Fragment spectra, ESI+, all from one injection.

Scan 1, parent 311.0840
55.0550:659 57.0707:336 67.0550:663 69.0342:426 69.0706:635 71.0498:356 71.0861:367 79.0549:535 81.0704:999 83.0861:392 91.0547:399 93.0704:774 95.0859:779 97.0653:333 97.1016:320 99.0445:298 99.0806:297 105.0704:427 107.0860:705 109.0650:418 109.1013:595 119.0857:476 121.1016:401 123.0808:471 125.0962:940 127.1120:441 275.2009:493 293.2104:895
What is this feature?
Fragments with one fitting formula: 119.0857 C9H11+, 109.1013 C8H13+, 107.0860 C8H11+, 105.0704 C8H9+, 97.1016 C7H13+, 95.0859 C7H11+, 93.0704 C7H9+, 91.0547 C7H7+, 83.0861 C6H11+, 81.0704 C6H9+, 79.0549 C6H7+, 71.0861 C5H11+, 71.0498 C4H7O+, 69.0706 C5H9+, 69.0342 C4H5O+, 67.0550 C5H7+, 57.0707 C4H9+, 55.0550 C4H7+. RT = 412 s

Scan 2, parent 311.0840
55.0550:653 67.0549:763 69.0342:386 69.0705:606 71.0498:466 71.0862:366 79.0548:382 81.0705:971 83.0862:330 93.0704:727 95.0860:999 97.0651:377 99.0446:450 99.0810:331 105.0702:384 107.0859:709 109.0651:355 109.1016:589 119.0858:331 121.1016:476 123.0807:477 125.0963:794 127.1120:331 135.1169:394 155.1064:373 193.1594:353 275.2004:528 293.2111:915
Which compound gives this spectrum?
Fragments with one fitting formula: 119.0858 C9H11+, 109.1016 C8H13+, 107.0859 C8H11+, 105.0702 C8H9+, 99.0810 C6H11O+, 95.0860 C7H11+, 93.0704 C7H9+, 83.0862 C6H11+, 81.0705 C6H9+, 79.0548 C6H7+, 71.0862 C5H11+, 71.0498 C4H7O+, 69.0705 C5H9+, 69.0342 C4H5O+, 67.0549 C5H7+, 55.0550 C4H7+. RT = 411 s

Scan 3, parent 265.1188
55.0551:347[C4H7+] 57.0706:403[C4H9+] 67.0549:777[C5H7+] 69.0706:356[C5H9+] 71.0498:394[C4H7O+] 71.0863:326[C5H11+] 79.0548:431[C6H7+] 81.0705:970[C6H9+] 85.0655:412[C5H9O+] 91.0546:396[C7H7+] 93.0703:999[C7H9+] 95.0497:668[C6H7O+] 95.0860:848[C7H11+] 99.0445:747[C5H7O2+] 105.0703:435[C8H9+] 107.0860:674[C8H11+] 109.0652:441[C7H9O+] 109.1015:441[C8H13+] 119.0860:473[C9H11+] 121.0653:353[C8H9O+] 121.1015:771 135.0807:497 135.1169:455[C10H15+] 145.1015:368[C11H13+] 151.1117:501[C10H15O+] 187.1121:329 205.1221:481 247.1331:549
Identity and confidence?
Composition C13H17N2O4+; not identified further. A better scan would help confirm this. (p = 0.93). RT = 411 s

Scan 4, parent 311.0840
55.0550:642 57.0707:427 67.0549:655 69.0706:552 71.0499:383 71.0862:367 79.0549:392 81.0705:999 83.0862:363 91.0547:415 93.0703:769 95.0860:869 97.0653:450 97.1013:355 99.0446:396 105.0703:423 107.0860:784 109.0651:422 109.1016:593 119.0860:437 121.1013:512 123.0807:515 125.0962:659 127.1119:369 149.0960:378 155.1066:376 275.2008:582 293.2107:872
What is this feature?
Fragments with one fitting formula: 119.0860 C9H11+, 109.1016 C8H13+, 107.0860 C8H11+, 105.0703 C8H9+, 99.0446 C5H7O2+, 97.1013 C7H13+, 95.0860 C7H11+, 93.0703 C7H9+, 91.0547 C7H7+, 83.0862 C6H11+, 81.0705 C6H9+, 79.0549 C6H7+, 71.0862 C5H11+, 71.0499 C4H7O+, 69.0706 C5H9+, 67.0549 C5H7+, 57.0707 C4H9+, 55.0550 C4H7+. RT = 410 s

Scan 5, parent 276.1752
57.0705:542[C4H9+] 67.0550:642[C5H7+] 71.0864:684[C5H11+] 80.0505:445[C5H6N+] 81.0706:484[C6H9+] 105.0703:999[C8H9+] 163.9728:474 220.1333:756
Best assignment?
Composition C20H22N+; not identified further. A better scan would help confirm this. (p = 0.92). RT = 411 s

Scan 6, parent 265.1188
55.0550:384[C4H7+] 67.0549:640[C5H7+] 69.0706:370[C5H9+] 71.0498:438[C4H7O+] 79.0547:609[C6H7+] 81.0704:826[C6H9+] 85.0654:423[C5H9O+] 91.0546:384[C7H7+] 93.0703:999[C7H9+] 95.0496:681[C6H7O+] 95.0858:736[C7H11+] 99.0447:819[C5H7O2+] 105.0704:375[C8H9+] 107.0861:568[C8H11+] 109.0650:424[C7H9O+] 119.0858:639[C9H11+] 121.0651:466[C8H9O+] 121.1013:647 135.0805:349 135.1169:397[C10H15+] 145.1012:369[C11H13+] 147.0804:335[C10H11O+] 149.0963:352[C10H13O+] 151.1117:452[C10H15O+] 161.0961:392[C11H13O+] 187.1112:342 205.1231:395 247.1330:691
Identity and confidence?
Composition C13H17N2O4+; not identified further. A better scan would help confirm this. (p = 0.93). RT = 412 s

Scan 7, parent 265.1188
55.0550:372[C4H7+] 57.0706:325[C4H9+] 67.0549:623[C5H7+] 69.0705:376[C5H9+] 71.0498:300[C4H7O+] 71.0861:323[C5H11+] 79.0548:492[C6H7+] 81.0704:834[C6H9+] 85.0653:341[C5H9O+] 91.0546:352[C7H7+] 93.0704:999[C7H9+] 95.0496:536[C6H7O+] 95.0859:710[C7H11+] 99.0445:627[C5H7O2+] 105.0704:363[C8H9+] 107.0858:521[C8H11+] 109.0651:489[C7H9O+] 109.1014:322[C8H13+] 119.0858:405[C9H11+] 121.1014:657 135.0805:356 135.1173:312[C10H15+] 149.0966:306[C10H13O+] 151.1116:491[C10H15O+] 205.1222:379 207.1015:358[C12H15O3+ (CH2N2O lost)] 219.2108:332 247.1331:576
Identity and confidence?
Composition C13H17N2O4+; not identified further. A better scan would help confirm this. (p = 0.93). RT = 411 s

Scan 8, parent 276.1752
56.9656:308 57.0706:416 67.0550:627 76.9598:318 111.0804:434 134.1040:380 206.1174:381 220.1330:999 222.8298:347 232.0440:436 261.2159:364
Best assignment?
Tentative composition C20H22N+. A better scan would help confirm this. RT = 411 s

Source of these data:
Source given for the study: chemicals
MS platform: Q Exactive Plus
Preparation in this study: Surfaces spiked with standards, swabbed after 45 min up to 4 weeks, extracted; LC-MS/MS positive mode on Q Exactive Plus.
Sample metadata: material: phenylacetyl L-glutamine; time: 45 min; dose: 50 uM; setting: Bench surface
Dataset: Swabbing Project Massive Documents data
Tags: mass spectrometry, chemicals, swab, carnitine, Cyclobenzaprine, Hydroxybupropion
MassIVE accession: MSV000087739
